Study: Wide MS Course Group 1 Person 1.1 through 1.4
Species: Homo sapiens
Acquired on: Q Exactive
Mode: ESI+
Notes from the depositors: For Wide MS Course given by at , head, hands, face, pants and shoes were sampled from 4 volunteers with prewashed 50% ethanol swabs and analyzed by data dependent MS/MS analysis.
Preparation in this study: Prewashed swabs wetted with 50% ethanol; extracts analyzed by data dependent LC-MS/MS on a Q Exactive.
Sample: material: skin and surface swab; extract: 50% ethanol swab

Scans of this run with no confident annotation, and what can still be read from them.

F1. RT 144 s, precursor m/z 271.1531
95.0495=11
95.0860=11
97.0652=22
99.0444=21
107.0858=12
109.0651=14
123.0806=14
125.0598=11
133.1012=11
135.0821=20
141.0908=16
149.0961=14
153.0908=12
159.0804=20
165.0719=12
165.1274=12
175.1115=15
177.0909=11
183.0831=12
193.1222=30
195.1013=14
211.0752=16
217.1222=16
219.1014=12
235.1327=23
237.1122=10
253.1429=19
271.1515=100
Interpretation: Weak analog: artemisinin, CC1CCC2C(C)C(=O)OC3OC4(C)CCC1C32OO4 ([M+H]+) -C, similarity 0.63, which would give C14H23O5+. Tentative formulas, best first: C14H23O5+, score 0.89. Assuming C14H23O5+: fragments: 253.1429 C14H21O4+, 237.1122 C13H17O4+, 235.1327 C14H19O3+, 219.1014 C13H15O3+, 217.1222 C14H17O2+, 195.1013 C11H15O3+, 193.1222 C12H17O2+, 177.0909 C11H13O2+, 175.1115 C12H15O+, 165.1274 C11H17O+, 159.0804 C11H11O+, 153.0908 C9H13O2+, 149.0961 C10H13O+, 141.0908 C8H13O2+, 133.1012 C10H13+, 125.0598 C7H9O2+, 109.0651 C7H9O+, 107.0858 C8H11+, 99.0444 C5H7O2+, 97.0652 C6H9O+, 95.0860 C7H11+, 95.0495 C6H7O+. Precursor loses H2O to 253.1429, 2 H2O to 235.1327, 3 H2O to 217.1222.

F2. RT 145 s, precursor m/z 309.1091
85.0653=13 C5H9O+
93.0703=17 C7H9+
95.0496=15 C6H7O+
95.0860=17 C7H11+
99.0444=33 C5H7O2+
99.0808=13 C6H11O+
107.0858=19 C8H11+
109.0651=27 C7H9O+
109.1014=15 C8H13+
123.0806=28
125.0962=28
127.0755=12 C7H11O2+
127.1118=21 C8H15O+
133.1011=12 C10H13+
135.0804=16
149.0961=19 C10H13O+
153.0909=13 C9H13O2+
155.1064=15 C9H15O2+
163.1117=13 C11H15O+
165.0908=20 C10H13O2+
181.0496=22 C9H9O4+
189.1273=17 C13H17O+
211.0752=100
212.0786=18
225.0911=34
263.1063=27
291.1058=17
293.1408=16
Interpretation: Likely formula C14H22O5 ([M+K]+, ion C14H22KO5+). This ion alone may not settle the call. Estimated probability 0.72.

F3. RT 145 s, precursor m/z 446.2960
87.0446=5 C4H7O2+
89.0602=84 C4H9O2+
90.0635=4
103.0757=100 C5H11O2+ from *CCOCCOC
104.0791=6
117.0910=2
131.0705=2
133.0860=59 C6H13O3+
134.0893=5
147.1015=40 C7H15O3+ from *CCOCCOCCOC
148.1047=4
177.1120=19 C8H17O4+
178.1156=2
181.0491=2
191.1276=3
221.1378=3
385.2429=2
429.2691=18 C19H41O10+ loss of NH3
430.2730=6
446.2959=3 precursor
Interpretation: [M+NH4]+ of C19H40O10, probably nonaethylene glycol monomethyl ether, COCCOCCOCCOCCOCCOCCOCCOCCOCCO. Class: Organooxygen compounds. Estimated probability 0.73.
Structure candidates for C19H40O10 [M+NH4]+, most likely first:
- 0.73 nonaethylene glycol monomethyl ether, COCCOCCOCCOCCOCCOCCOCCOCCOCCO
- 0.27 something else

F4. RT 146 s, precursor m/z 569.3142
181.0492=1 C9H9O4+
189.0908=1 C12H13O2+
219.1013=15 C13H15O3+
220.1046=2
249.1118=2 C14H17O4+
569.3138=100 precursor
Interpretation: [M+Na]+ of C24H50O13, probably dodecaethylene glycol, OCCOCCOCCOCCOCCOCCOCCOCCOCCOCCOCCOCCO. Class: Organooxygen compounds. This ion alone may not settle the call. Estimated probability 0.78.

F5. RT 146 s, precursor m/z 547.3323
87.0446=11 C4H7O2+
89.0602=100 C4H9O2+ from *CCOCCO
90.0635=5
103.0394=5 C4H7O3+
107.0706=3
131.0704=4
133.0860=55 C6H13O3+ from *CCOCCOCCO
134.0893=5
177.1121=12 C8H17O4+ from *CCOCCOCCOCCO
181.0494=5 C9H9O4+
206.0446=3
Interpretation: [M+H]+ of C24H50O13, probably dodecaethylene glycol, OCCOCCOCCOCCOCCOCCOCCOCCOCCOCCOCCOCCO. Class: Organooxygen compounds. Estimated probability 0.83.
Structure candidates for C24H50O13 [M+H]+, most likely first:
- 0.83 dodecaethylene glycol, OCCOCCOCCOCCOCCOCCOCCOCCOCCOCCOCCOCCO
- 0.17 something else

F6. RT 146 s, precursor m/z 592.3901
87.0446=14 C4H7O2+
89.0602=100 C4H9O2+
90.0635=4
107.0708=2
117.0912=2
123.0440=4
131.0704=5 C6H11O3+
133.0860=81 C6H13O3+
134.0893=7
137.0598=15 C8H9O2+
165.0544=9 C9H9O3+
167.0709=3
175.0967=3
177.1121=25 C8H17O4+
178.1160=2
181.0493=3
197.0808=21 C10H13O4+
221.1381=5 C10H21O5+
283.1758=3
307.1511=2
327.1996=2
447.3444=2
547.3326=13 C24H51O13+ loss of C2H7N
548.3361=4
592.3895=13 precursor
Interpretation: Likely formula C26H54O13 ([M+NH4]+, ion C26H58NO13+). Class: Organooxygen compounds. Estimated probability 0.76.
Structure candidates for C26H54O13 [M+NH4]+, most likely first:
- 0.43 CCOCCOCCOCCOCCOCCOCCOCCOCCOCCOCCOCCOCCO
- 0.05 OCCOCCOCCOCCOCCOCCCCOCCOCCOCCOCCOCCOCCO
- 0.52 something else

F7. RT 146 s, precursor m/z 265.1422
85.0653=16 C5H9O+
93.0703=20 C7H9+
99.0444=36 C5H7O2+
101.0601=12 C5H9O2+
105.0702=9 C8H9+
107.0858=11 C8H11+
109.0651=16 C7H9O+
119.0856=10 C9H11+
121.1013=19 C9H13+
123.0806=12
127.0754=9 C7H11O2+
135.0804=9
145.1011=12 C11H13+
147.0804=9 C10H11O+
149.0960=12 C10H13O+
161.0959=9 C11H13O+
167.1066=11 C10H15O2+ loss of C3H7NaO2
171.1167=9 C13H15+ loss of H7NaO4
187.1116=9 C13H15O+ loss of H7NaO3
189.0909=10
189.1272=12 C13H17O+ loss of H5NaO3
191.1064=11 C12H15O2+ loss of CH7NaO2
205.1222=12 C13H17O2+ loss of H5NaO2
231.1378=12
247.1324=14
249.1154=29
249.1516=12
265.1413=100 precursor
Interpretation: Ion formula probably C13H22NaO4+. This ion alone may not settle the call. Estimated probability 0.64.

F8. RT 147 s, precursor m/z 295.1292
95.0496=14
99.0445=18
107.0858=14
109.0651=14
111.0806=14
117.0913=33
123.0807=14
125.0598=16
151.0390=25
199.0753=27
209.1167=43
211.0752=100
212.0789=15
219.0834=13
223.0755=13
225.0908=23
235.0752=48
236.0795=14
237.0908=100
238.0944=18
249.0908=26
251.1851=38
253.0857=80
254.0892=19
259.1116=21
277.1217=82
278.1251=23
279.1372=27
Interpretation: Low-mass fragments fit 125.0598 C7H9O2+, 117.0913 C6H13O2+, 111.0806 C7H11O+, 109.0651 C7H9O+, 107.0858 C8H11+, 99.0445 C5H7O2+, 95.0496 C6H7O+.

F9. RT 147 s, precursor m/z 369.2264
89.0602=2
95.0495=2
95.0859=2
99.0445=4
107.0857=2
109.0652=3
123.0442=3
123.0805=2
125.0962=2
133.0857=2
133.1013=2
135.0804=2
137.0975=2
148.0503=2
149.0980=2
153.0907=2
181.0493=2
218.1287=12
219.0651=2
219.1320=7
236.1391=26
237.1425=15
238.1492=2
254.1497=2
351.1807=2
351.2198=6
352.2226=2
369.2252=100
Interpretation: Ion formula probably C20H33O6+. This scan alone may not settle the call.

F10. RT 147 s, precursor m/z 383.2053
93.0713=3
95.0496=7 C6H7O+
95.0859=4 C7H11+
97.0652=4 C6H9O+
99.0444=9 C5H7O2+
107.0859=4 C8H11+
109.0651=8 C7H9O+
119.0857=4 C9H11+
123.0438=4 C7H7O2+
123.0805=6
125.0961=5
135.0803=4
137.0612=4
149.0979=4
153.0911=3 C9H13O2+
155.0704=3 C8H11O3+
163.0745=4 C10H11O2+
165.0911=5 C10H13O2+
167.0697=3 C9H11O3+
173.0829=5
181.0498=5 C9H9O4+
183.1010=4 C10H15O3+
206.0943=4 C12H14O3+•
251.1251=5 C12H20NaO4+
325.1676=3
365.1936=13 C18H30NaO6+ loss of H2O
366.1971=4
383.2044=100 precursor
Interpretation: Ion formula probably C18H32NaO7+. This scan alone may not settle the call. Estimated probability 0.72.

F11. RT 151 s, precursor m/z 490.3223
87.0446=8 C4H7O2+
89.0602=83 C4H9O2+
90.0635=4
103.0757=100 C5H11O2+ from *CCOCCOC
104.0790=6
117.0912=4
131.0703=3
133.0860=58 C6H13O3+
134.0893=5
137.0596=2
147.1015=37 C7H15O3+ from *CCOCCOCCOC
148.1048=4
177.0914=3
177.1123=17 C8H17O4+
178.1156=2
181.0493=2
191.1275=2
221.1386=3
429.1626=5
473.2955=13 C21H45O11+ loss of NH3
474.2986=4
490.3223=3 precursor
Interpretation: [M+NH4]+ of C21H44O11, probably COCCOCCOCCOCCOCCOCCOCCOCCOCCOCCO. Class: Organooxygen compounds. Estimated probability 0.75.
Structure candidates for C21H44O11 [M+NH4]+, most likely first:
- 0.75 COCCOCCOCCOCCOCCOCCOCCOCCOCCOCCO
- 0.25 something else

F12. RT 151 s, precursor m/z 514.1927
81.0341=2
137.0597=30 C8H9O2+
138.0630=3
140.0468=3
155.0701=4 C8H11O3+
181.0494=100 C9H9O4+
182.0528=13
199.0600=8 C9H11O5+
325.0913=7 C15H17O8+
343.1021=4 C15H19O9+
Interpretation: [M+NH4]+ of C23H28O12; a weak lead is COc1cc(CO)ccc1OC1OC(COC(=O)c2cc(OC)c(O)c(OC)c2)C(O)C(O)C1O or something close to it. Class: Tannins. Estimated probability 0.58.
Structure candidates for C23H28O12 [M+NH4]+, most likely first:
- 0.58 COc1cc(CO)ccc1OC1OC(COC(=O)c2cc(OC)c(O)c(OC)c2)C(O)C(O)C1O
- 0.42 something else

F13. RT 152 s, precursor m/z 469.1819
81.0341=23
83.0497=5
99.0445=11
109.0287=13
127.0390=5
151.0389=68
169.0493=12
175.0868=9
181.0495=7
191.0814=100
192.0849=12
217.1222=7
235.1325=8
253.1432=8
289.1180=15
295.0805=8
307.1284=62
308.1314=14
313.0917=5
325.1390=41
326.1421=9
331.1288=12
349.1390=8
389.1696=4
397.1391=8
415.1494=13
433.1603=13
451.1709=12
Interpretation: Tentative formulas, best first: C22H33N2O5S2+, score 0.28. Precursor loses 2 H2O to 433.1603, 3 H2O to 415.1494, C6H10O5 to 307.1284, C6H12O6 to 289.1180. Low-mass fragments fit 109.0287 C6H5O2+, 99.0445 C5H7O2+, 81.0341 C5H5O+.

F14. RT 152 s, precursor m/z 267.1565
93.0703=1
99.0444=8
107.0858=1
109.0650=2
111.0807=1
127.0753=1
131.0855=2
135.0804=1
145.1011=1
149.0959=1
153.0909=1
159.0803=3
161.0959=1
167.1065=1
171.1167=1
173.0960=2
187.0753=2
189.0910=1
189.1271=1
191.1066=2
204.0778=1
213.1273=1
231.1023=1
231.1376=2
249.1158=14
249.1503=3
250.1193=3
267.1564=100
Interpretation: Ion formula C13H24NaO4+; adduct and structure open. This ion alone may not settle the call.

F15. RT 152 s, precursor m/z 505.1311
85.0290=2 C4H5O2+
87.0453=1
89.0602=7 C4H9O2+
107.0868=1
131.0497=1 C9H7O+
133.0860=4 C6H13O3+
133.1012=3 C10H13+
134.1045=2
137.0594=1 C8H9O2+
137.0960=2 C9H13O+
138.1008=1
162.0287=4 C7H7NaO3+•
163.0753=1 C10H11O2+
177.1124=2 C8H17O4+
177.1638=1 C13H21+
181.0494=22 C9H9O4+
182.0529=2
191.1437=2 C13H19O+
192.1460=2
199.0627=1
209.1533=2 C13H21O2+
210.1568=3
220.0342=2
265.0770=1
267.1602=1 C15H23O4+
325.0966=1
365.0833=3 C15H18NaO9+
505.1314=100 precursor
Interpretation: [M+Na]+ of C22H26O12; a weak lead is 4-Hydroxy-2-methoxyphenol 1-O-(6-O-syringoyl)glucoside, COc1cc(O)ccc1OC1OC(COC(=O)c2cc(OC)c(O)c(OC)c2)C(O)C(O)C1O or something close to it. Class: Tannins. Estimated probability 0.52.
Structure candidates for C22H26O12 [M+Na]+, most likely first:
- 0.20 4-Hydroxy-2-methoxyphenol 1-O-(6-O-syringoyl)glucoside, COc1cc(O)ccc1OC1OC(COC(=O)c2cc(OC)c(O)c(OC)c2)C(O)C(O)C1O
- 0.16 COc1cc(OC2OC(COC(=O)c3cc(OC)c(O)c(OC)c3)C(O)C(O)C2O)ccc1O
- 0.64 something else
